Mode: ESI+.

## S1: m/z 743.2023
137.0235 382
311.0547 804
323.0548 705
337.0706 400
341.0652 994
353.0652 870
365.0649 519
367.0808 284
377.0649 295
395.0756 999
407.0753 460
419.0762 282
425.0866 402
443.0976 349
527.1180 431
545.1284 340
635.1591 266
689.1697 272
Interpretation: The ion is C32H39O20+. Collision energy 27.5.

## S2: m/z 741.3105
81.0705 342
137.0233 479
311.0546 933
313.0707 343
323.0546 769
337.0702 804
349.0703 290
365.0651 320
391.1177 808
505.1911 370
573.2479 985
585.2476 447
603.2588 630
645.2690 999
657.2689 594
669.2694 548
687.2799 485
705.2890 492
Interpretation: Precursor loses 3 H2O to 687.2799. By mass alone: 137.0233 C7H5O3+, 81.0705 C6H9+. Tentative formulas, best first: C33H50N4O13P+, score 0.36; C38H46N4NaO10+, score 0.14. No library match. Collision energy 27.5.

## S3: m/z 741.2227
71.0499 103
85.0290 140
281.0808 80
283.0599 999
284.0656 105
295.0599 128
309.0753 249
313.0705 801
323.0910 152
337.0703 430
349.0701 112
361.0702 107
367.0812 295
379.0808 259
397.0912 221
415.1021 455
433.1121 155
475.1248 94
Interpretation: Tentatively 7-O-[alpha-rhamnosyl-(1->2)-glucosyl]isovitexin, CC1OC(OC2C(Oc3cc4oc(-c5ccc(O)cc5)cc(=O)c4c(O)c3C3OC(CO)C(O)C(O)C3O)OC(CO)C(O)C2O)C(O)C(O)C1O or a related isomer (C33H40O19, [M+H]+). Collision energy 27.5.
Structure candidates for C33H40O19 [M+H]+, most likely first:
  21% 7-O-[alpha-rhamnosyl-(1->2)-glucosyl]isovitexin, CC1OC(OC2C(Oc3cc4oc(-c5ccc(O)cc5)cc(=O)c4c(O)c3C3OC(CO)C(O)C(O)C3O)OC(CO)C(O)C2O)C(O)C(O)C1O
  4% CC1OC(OCC2OC(Oc3cc4oc(-c5ccc(O)cc5)cc(=O)c4c(O)c3C3OC(CO)C(O)C(O)C3O)C(O)C(O)C2O)C(O)C(O)C1O
  75% other

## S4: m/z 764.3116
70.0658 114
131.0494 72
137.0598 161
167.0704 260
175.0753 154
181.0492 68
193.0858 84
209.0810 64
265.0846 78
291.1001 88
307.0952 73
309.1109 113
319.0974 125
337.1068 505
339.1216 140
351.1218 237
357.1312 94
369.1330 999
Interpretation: Likely formula C37H46O16 ([M+NH4]+, ion C37H50NO16+). Collision energy 27.5.

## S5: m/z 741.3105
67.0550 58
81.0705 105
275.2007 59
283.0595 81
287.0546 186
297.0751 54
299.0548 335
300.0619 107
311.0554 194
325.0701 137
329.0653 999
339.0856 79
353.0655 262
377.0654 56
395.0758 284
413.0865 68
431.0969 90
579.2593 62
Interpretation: By mass alone: 81.0705 C6H9+. No confident formula. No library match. Collision energy 27.5.

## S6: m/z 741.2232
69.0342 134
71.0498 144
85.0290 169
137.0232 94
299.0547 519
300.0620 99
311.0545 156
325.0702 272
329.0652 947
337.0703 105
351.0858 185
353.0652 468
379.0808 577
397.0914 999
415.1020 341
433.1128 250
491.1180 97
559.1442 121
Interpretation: Likely formula C33H40O19 ([M+H]+, ion C33H41O19+). Collision energy 27.5.

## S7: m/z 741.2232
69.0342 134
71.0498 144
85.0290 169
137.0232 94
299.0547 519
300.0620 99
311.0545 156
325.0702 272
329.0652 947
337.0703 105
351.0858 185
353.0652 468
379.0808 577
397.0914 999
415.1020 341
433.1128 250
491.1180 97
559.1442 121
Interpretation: Likely formula C33H40O19 ([M+H]+, ion C33H41O19+). Collision energy 27.5.

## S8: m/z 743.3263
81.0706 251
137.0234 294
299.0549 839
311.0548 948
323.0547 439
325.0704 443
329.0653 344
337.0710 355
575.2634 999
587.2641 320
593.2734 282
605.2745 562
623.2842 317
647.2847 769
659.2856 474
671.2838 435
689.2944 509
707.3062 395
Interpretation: Precursor loses 2 H2O to 707.3062. Tentative formulas, best first: C37H52NaO14+, score 0.14. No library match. Collision energy 27.5.

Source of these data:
Source given for the study: Passiflora edulis
MS platform: Q Exactive
Dataset: Reference metabolome of Passiflora edulis, several tissues, redundant spectra removed
